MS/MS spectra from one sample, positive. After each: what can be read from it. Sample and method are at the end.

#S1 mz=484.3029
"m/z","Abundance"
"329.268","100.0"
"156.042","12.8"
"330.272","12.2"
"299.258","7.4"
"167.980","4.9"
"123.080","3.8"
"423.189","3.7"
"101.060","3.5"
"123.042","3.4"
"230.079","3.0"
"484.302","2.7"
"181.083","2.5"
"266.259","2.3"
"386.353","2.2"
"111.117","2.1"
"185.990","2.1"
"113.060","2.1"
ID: Likely formula C22H46NO8P ([M+H]+, ion C22H47NO8P+). RT = 409 s.
Assigned peaks: 484.302 = C22H47NO8P+ precursor | 329.268 = C19H37O4+ (loss of C3H10NO4P) | 299.258 = C18H35O3+ (loss of C4H12NO5P) | 156.042 = C3H11NO4P+

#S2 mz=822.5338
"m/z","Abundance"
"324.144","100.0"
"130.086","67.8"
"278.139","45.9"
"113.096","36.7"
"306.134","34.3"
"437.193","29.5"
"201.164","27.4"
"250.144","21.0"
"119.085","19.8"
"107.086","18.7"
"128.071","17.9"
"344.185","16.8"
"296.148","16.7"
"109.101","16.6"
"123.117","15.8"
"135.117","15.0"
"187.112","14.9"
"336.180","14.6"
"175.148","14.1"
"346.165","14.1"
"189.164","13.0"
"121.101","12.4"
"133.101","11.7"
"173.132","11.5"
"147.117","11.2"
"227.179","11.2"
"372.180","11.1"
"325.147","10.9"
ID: Ion formula probably C45H76NO12+. RT = 396 s.
Candidates for C45H75NO12 [M+H]+, with the chance of each: Meridamycin, CCC1=CCC(C(C)=CC(C)C(C)O)OC(=O)C2CCCCN2C(=O)C(=O)C2(O)OC(CCC2C)CC(O)C(C)C(O)CC(O)CC(O)C(C)=CC(C)CC(C)C1O, p=15% | other, p=85%
Assigned peaks: 372.180 = C21H26NO5+ | 346.165 = C19H24NO5+ | 344.185 = C20H26NO4+ | 336.180 = C18H26NO5+ | 324.144 = C16H22NO6+ | 306.134 = C16H20NO5+ | 296.148 = C15H22NO5+ | 278.139 = C15H20NO4+ | 250.144 = C14H20NO3+ | 227.179 = C17H23+ | 201.164 = C15H21+ | 189.164 = C14H21+ | 187.112 = C13H15O+ | 175.148 = C13H19+ | 173.132 = C13H17+ | 147.117 = C11H15+ | 135.117 = C10H15+ | 133.101 = C10H13+ | 130.086 = C6H12NO2+ | 128.071 = C6H10NO2+ | 123.117 = C9H15+ | 121.101 = C9H13+ | 119.085 = C9H11+ | 113.096 = C7H13O+ | 109.101 = C8H13+ | 107.086 = C8H11+

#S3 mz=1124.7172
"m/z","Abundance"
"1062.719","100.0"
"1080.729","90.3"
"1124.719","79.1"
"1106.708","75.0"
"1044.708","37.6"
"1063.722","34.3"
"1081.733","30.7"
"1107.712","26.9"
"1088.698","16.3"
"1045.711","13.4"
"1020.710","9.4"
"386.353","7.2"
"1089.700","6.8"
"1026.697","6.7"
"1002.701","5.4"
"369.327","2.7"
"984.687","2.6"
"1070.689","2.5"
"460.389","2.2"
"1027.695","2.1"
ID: Likely formula C59H101N3O17 ([M+H]+, ion C59H102N3O17+). RT = 402 s.
Assigned peaks: 1124.719 = C59H102N3O17+ precursor | 1106.708 = C59H100N3O16+ (loss of H2O) | 1088.698 = C59H98N3O15+ (loss of 2 H2O) | 1080.729 = C58H102N3O15+ (loss of CO2) | 1062.719 = C58H100N3O14+ (loss of CH2O3) | 1044.708 = C58H98N3O13+ (loss of CH4O4) | 1026.697 = C58H96N3O12+ (loss of CH6O5) | 1020.710 = C56H98N3O13+ (loss of C3H4O4) | 386.353 = C25H44N3+

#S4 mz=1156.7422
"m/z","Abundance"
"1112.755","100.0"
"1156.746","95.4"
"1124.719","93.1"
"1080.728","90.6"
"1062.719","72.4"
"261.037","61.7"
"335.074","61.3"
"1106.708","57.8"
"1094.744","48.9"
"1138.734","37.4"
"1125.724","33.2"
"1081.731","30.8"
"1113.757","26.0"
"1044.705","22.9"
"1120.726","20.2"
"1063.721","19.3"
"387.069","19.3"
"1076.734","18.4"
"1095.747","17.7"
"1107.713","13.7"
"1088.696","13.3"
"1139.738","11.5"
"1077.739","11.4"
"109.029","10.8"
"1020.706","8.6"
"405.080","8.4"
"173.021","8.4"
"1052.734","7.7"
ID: Ion formula probably C60H106N3O18+. RT = 398 s.
Assigned peaks: 1156.746 = C60H106N3O18+ precursor | 1138.734 = C60H104N3O17+ (loss of H2O) | 1124.719 = C59H102N3O17+ (loss of CH4O) | 1120.726 = C60H102N3O16+ (loss of 2 H2O) | 1112.755 = C59H106N3O16+ (loss of CO2) | 1106.708 = C59H100N3O16+ (loss of CH6O2) | 1094.744 = C59H104N3O15+ (loss of CH2O3) | 1080.728 = C58H102N3O15+ (loss of C2H4O3) | 1076.734 = C59H102N3O14+ (loss of CH4O4) | 1062.719 = C58H100N3O14+ (loss of C2H6O4) | 1052.734 = C57H102N3O14+ (loss of C3H4O4) | 261.037 = C11H7N3O5+• | 109.029 = C6H5O2+

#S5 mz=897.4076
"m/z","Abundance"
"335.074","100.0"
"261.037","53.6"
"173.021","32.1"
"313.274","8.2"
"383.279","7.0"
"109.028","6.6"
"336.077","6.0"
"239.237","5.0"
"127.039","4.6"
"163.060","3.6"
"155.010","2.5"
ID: Ion formula probably C37H70O22P+. RT = 410 s.
Candidates for C37H69O22P [M+H]+, with the chance of each: LPIM2(16:0/0:0), CCCCCCCCCCCCCCCC(=O)OCC(O)COP(=O)(O)OC1C(OC2OC(CO)C(O)C(O)C2O)C(O)C(O)C(O)C1OC1OC(CO)C(O)C(O)C1O, p=37% | other, p=63%
Assigned peaks: 383.279 = C22H39O5+ | 335.074 = C9H20O11P+ | 313.274 = C19H37O3+ | 261.037 = C6H14O9P+ | 239.237 = C16H31O+ | 173.021 = C3H10O6P+ | 127.039 = C6H7O3+ | 109.028 = C6H5O2+

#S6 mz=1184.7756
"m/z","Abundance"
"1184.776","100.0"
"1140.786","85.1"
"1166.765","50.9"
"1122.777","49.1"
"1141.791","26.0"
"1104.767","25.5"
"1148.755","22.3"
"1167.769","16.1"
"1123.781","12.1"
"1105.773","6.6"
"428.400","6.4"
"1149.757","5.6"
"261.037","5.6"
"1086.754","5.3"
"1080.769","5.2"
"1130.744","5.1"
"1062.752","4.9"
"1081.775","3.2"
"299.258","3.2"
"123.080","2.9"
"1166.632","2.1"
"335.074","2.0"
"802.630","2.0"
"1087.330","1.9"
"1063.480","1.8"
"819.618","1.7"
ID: Precursor loses H2O to 1166.765, 2 H2O to 1148.755, CO2 to 1140.786. RT = 416 s

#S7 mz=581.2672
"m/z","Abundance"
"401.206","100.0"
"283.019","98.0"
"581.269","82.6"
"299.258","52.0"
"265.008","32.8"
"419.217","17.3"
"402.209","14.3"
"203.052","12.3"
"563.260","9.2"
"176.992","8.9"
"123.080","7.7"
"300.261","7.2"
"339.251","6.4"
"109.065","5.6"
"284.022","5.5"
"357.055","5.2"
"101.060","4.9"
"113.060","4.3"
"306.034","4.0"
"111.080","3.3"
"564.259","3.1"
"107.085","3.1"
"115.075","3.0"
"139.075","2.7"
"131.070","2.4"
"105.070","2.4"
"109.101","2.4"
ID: Probably LPI 15:0, C24H47O12P, as [M+Na]+. RT = 414 s.
Assigned peaks: 581.269 = C24H47NaO12P+ precursor | 563.260 = C24H45NaO11P+ (loss of H2O) | 419.217 = C18H37NaO7P+ (loss of C6H10O5) | 401.206 = C18H35NaO6P+ (loss of C6H12O6) | 357.055 = C9H19NaO11P+ | 339.251 = C18H36NaO4+ | 299.258 = C18H35O3+ | 283.019 = C6H13NaO9P+ | 265.008 = C6H11NaO8P+ | 203.052 = C6H12NaO6+ | 176.992 = C3H7NaO5P+ | 123.080 = C8H11O+ | 113.060 = C6H9O2+ | 109.065 = C7H9O+ | 101.060 = C5H9O2+

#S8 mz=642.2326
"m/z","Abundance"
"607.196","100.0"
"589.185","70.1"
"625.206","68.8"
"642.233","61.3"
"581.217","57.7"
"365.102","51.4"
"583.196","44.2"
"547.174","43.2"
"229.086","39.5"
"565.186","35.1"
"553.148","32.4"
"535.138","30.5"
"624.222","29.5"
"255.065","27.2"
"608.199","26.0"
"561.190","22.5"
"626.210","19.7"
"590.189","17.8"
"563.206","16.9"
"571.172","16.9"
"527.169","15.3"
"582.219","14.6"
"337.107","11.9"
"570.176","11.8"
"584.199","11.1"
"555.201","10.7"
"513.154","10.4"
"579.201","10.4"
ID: Tentative formulas, best first: C36H36NO10+ (score 0.84, explains 84%). If C36H36NO10+: assigned ions: 625.206 C36H33O10+, 624.222 C36H34NO9+, 607.196 C36H31O9+, 589.185 C36H29O8+, 583.196 C34H31O9+, 581.217 C35H33O8+, 579.201 C35H31O8+, 571.172 C36H27O7+, 570.176 C32H28NO9+, 565.186 C34H29O8+, 563.206 C35H31O7+, 561.190 C35H29O7+, 555.201 C33H31O8+, 553.148 C32H25O9+, 547.174 C34H27O7+, 527.169 C31H27O8+, 513.154 C30H25O8+, 365.102 C21H17O6+, 337.107 C20H17O5+, 255.065 C15H11O4+, 229.086 C14H13O3+. Precursor loses NH3 to 625.206, H2O to 624.222, H2O + NH3 to 607.196. RT = 396 s

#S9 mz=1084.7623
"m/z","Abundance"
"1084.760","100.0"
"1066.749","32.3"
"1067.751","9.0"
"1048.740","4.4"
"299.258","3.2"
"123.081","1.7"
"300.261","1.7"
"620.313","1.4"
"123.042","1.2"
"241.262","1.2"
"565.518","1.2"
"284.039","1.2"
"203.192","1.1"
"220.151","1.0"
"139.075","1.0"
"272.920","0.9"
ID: Precursor loses H2O to 1066.749, 2 H2O to 1048.740. Fragments with one fitting formula: 123.081 C8H11O+. RT = 410 s

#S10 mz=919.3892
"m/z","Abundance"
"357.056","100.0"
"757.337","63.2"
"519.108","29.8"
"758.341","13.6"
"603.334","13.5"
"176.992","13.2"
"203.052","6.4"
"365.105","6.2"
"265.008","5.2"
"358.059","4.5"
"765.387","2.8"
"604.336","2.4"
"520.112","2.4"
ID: Ion formula probably C37H69NaO22P+. Class: Glycerophospholipids. RT = 412 s.
Candidates for C37H69O22P [M+Na]+, with the chance of each: LPIM2(16:0/0:0), CCCCCCCCCCCCCCCC(=O)OCC(O)COP(=O)(O)OC1C(OC2OC(CO)C(O)C(O)C2O)C(O)C(O)C(O)C1OC1OC(CO)C(O)C(O)C1O, p=25% | other, p=75%
Assigned peaks: 757.337 = C31H59NaO17P+ (loss of C6H10O5) | 519.108 = C15H29NaO16P+ | 265.008 = C6H11NaO8P+ | 203.052 = C6H12NaO6+ | 176.992 = C3H7NaO5P+

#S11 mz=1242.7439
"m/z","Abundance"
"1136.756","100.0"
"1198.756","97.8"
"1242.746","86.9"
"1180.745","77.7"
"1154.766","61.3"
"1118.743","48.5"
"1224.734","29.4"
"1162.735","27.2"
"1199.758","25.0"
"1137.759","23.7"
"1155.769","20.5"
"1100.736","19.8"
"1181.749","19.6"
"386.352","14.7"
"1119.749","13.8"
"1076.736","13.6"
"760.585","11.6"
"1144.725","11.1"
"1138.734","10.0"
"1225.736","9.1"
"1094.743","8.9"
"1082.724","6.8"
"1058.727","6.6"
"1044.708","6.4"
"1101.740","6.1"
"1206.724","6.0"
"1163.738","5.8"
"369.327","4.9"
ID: Precursor loses H2O to 1224.734, CO2 to 1198.756. RT = 397 s

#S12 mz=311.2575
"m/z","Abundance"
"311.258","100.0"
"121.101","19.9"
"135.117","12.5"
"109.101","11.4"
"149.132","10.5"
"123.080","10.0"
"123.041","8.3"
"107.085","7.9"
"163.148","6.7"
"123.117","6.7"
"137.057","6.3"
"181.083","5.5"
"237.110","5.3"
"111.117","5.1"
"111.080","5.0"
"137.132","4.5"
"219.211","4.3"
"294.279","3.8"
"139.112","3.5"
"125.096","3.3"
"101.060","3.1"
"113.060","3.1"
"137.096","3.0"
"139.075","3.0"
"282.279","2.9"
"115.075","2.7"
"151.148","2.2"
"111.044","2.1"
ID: A weak lead: MG 16:1, C19H36O4, [M+H-H2O]+. RT = 412 s.
Assigned peaks: 311.258 = C19H35O3+ precursor | 219.211 = C16H27+ (loss of C3H8O3) | 163.148 = C12H19+ (loss of C7H16O3) | 151.148 = C11H19+ (loss of C8H16O3) | 149.132 = C11H17+ (loss of C8H18O3) | 139.112 = C9H15O+ (loss of C10H20O2) | 139.075 = C8H11O2+ (loss of C11H24O) | 137.132 = C10H17+ (loss of C9H18O3) | 137.096 = C9H13O+ (loss of C10H22O2) | 135.117 = C10H15+ (loss of C9H20O3) | 125.096 = C8H13O+ (loss of C11H22O2) | 123.117 = C9H15+ (loss of C10H20O3) | 123.080 = C8H11O+ (loss of C11H24O2) | 121.101 = C9H13+ (loss of C10H22O3) | 115.075 = C6H11O2+ (loss of C13H24O) | 113.060 = C6H9O2+ (loss of C13H26O) | 111.117 = C8H15+ | 111.080 = C7H11O+ | 111.044 = C6H7O2+ | 109.101 = C8H13+ | 107.085 = C8H11+ | 101.060 = C5H9O2+

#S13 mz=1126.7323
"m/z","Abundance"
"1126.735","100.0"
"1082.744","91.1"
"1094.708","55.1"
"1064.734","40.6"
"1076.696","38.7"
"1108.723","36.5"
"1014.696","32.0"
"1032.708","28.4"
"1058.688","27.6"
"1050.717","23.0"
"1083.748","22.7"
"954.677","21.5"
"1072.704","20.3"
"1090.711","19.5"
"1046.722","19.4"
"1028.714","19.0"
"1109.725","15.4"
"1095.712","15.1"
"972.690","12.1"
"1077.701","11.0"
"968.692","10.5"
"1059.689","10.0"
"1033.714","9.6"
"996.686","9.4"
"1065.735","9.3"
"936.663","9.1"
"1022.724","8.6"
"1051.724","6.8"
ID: Ion formula probably C59H102N3O17+. The selected precursor is its M+2 isotope peak. RT = 398 s

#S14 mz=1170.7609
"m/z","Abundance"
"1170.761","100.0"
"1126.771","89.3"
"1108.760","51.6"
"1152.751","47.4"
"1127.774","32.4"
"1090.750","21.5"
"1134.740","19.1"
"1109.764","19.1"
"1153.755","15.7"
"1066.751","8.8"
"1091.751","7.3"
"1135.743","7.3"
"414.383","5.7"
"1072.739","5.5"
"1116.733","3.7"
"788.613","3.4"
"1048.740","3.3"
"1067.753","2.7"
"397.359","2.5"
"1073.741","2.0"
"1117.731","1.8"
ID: Precursor loses H2O to 1152.751, 2 H2O to 1134.740, CO2 to 1126.771. RT = 410 s

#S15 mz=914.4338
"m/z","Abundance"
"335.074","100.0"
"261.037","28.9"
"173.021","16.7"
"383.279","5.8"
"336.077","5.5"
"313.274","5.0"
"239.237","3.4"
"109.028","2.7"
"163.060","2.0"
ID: Ion formula probably C37H73NO22P+. RT = 410 s.
Candidates for C37H69O22P [M+NH4]+, with the chance of each: LPIM2(16:0/0:0), CCCCCCCCCCCCCCCC(=O)OCC(O)COP(=O)(O)OC1C(OC2OC(CO)C(O)C(O)C2O)C(O)C(O)C(O)C1OC1OC(CO)C(O)C(O)C1O, p=19% | other, p=81%
Assigned peaks: 383.279 = C22H39O5+ | 335.074 = C9H20O11P+ | 313.274 = C19H37O3+ | 261.037 = C6H14O9P+ | 173.021 = C3H10O6P+

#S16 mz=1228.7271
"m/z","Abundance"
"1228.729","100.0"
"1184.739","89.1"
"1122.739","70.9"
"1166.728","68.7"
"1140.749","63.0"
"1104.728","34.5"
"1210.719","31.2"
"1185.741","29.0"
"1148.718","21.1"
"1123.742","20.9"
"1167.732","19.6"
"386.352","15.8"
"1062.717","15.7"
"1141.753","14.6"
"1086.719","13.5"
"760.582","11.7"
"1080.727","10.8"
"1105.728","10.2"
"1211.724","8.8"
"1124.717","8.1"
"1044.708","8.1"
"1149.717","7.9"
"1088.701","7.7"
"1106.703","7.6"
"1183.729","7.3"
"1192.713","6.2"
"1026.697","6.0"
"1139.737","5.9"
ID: Tentatively Niphimycin E, CNC(=N)NCCCC=CCCCC(C)CC(C)C1OC(=O)C(C)C(O)C=CC(C)C(O)CC(O)C(C)C(O)CCC(C)C(OC(=O)CC(=O)O)CC2(O)OC(CC(OC(=O)CC(=O)O)CC(O)CC(O)C(C)C(O)C=CC=CC1C)CC(O)C2O or a related isomer (C62H105N3O21, [M+H]+). RT = 397 s.
Candidates for C62H105N3O21 [M+H]+, with the chance of each: 19-O-malonylniphimycin, CNC(=N)NCCCC=CCCCC(C)CC(C)C1OC(=O)C(C)C(O)C=CC(C)C(O)CC(O)C(C)C(O)CCC(C)C(O)CC2(O)OC(CC(OC(=O)CC(=O)O)CC(O)CC(O)C(C)C(O)C=CC=CC1C)CC(OC(=O)CC(=O)O)C2O, p=16% | Niphimycin D, CN=C(N)NCCCC=CCCCC(C)CC(C)C1OC(=O)C(C)C(O)C=CC(C)C(O)CC(O)C(C)C(O)CCC(C)C(O)CC2(O)OC(CC(O)CC(OC(=O)CC(=O)O)CC(O)C(C)C(O)C=CC=CC1C)CC(OC(=O)CC(=O)O)C2O, p=9% | Niphimycin E, CNC(=N)NCCCC=CCCCC(C)CC(C)C1OC(=O)C(C)C(O)C=CC(C)C(O)CC(O)C(C)C(O)CCC(C)C(OC(=O)CC(=O)O)CC2(O)OC(CC(OC(=O)CC(=O)O)CC(O)CC(O)C(C)C(O)C=CC=CC1C)CC(O)C2O, p=4% | CNC(=N)NCCCC=CCCCC(C)CC(C)C1OC(=O)C(C)C(O)C=CC(C)C(O)CC(O)C(C)C(O)CCC(C)C(O)CC2(O)OC(CC(OC(=O)CC(=O)O)CC(O)CC(O)C(C)C(O)C=CC=CC1C)CC(O)C2OC(=O)CC(=O)O, p=3% | other, p=68%
Assigned peaks: 1228.729 = C62H106N3O21+ precursor | 1210.719 = C62H104N3O20+ (loss of H2O) | 1192.713 = C62H102N3O19+ (loss of 2 H2O) | 1184.739 = C61H106N3O19+ (loss of CO2) | 1166.728 = C61H104N3O18+ (loss of CH2O3) | 1148.718 = C61H102N3O17+ (loss of CH4O4) | 1140.749 = C60H106N3O17+ (loss of C2O4) | 1124.717 = C59H102N3O17+ (loss of C3H4O4) | 1122.739 = C60H104N3O16+ (loss of C2H2O5) | 1104.728 = C60H102N3O15+ (loss of C2H4O6) | 1086.719 = C60H100N3O14+ (loss of C2H6O7) | 760.582 = C44H78N3O7+ | 386.352 = C25H44N3+

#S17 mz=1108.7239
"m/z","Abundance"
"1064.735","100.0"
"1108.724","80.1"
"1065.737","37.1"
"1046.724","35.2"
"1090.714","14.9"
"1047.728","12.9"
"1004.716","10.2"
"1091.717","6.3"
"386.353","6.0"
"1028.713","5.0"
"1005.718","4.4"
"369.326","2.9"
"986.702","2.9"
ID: Precursor loses H2O to 1090.714, CO2 to 1064.735. RT = 393 s

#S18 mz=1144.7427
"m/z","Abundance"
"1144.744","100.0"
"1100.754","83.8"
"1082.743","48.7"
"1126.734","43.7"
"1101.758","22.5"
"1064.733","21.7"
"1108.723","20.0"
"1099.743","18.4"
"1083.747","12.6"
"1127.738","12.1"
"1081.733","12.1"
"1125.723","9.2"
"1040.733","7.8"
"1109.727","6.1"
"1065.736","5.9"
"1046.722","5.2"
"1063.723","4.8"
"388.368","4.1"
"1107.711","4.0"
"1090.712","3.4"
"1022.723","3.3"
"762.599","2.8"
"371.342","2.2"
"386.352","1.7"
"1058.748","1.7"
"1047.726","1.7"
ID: Ion formula probably C59H104N3O18+. The selected precursor is its M+2 isotope peak. RT = 395 s

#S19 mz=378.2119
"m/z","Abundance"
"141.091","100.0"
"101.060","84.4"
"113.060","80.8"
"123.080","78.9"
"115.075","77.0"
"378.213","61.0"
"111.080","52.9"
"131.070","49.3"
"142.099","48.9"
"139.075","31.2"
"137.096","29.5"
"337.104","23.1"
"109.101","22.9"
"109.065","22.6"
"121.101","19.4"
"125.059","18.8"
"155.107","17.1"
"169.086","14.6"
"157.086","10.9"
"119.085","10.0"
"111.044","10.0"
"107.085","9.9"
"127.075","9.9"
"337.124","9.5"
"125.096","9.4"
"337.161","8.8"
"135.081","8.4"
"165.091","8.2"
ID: Ion formula probably C17H32NO8+. RT = 410 s.
Assigned peaks: 378.213 = C17H32NO8+ precursor | 169.086 = C9H13O3+ | 165.091 = C10H13O2+ | 157.086 = C8H13O3+ | 155.107 = C9H15O2+ | 141.091 = C8H13O2+ | 139.075 = C8H11O2+ | 137.096 = C9H13O+ | 135.081 = C9H11O+ | 131.070 = C6H11O3+ | 127.075 = C7H11O2+ | 125.096 = C8H13O+ | 125.059 = C7H9O2+ | 123.080 = C8H11O+ | 121.101 = C9H13+ | 119.085 = C9H11+ | 115.075 = C6H11O2+ | 113.060 = C6H9O2+ | 111.080 = C7H11O+ | 111.044 = C6H7O2+ | 109.101 = C8H13+ | 109.065 = C7H9O+ | 107.085 = C8H11+ | 101.060 = C5H9O2+

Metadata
Instrument: Q Exactive
Study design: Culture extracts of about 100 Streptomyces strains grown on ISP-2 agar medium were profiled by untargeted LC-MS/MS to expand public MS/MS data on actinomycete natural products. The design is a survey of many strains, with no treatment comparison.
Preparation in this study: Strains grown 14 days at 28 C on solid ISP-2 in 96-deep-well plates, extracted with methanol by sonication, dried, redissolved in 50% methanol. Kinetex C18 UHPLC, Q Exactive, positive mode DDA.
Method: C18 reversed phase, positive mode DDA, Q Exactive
Run type: pooled QC
Project: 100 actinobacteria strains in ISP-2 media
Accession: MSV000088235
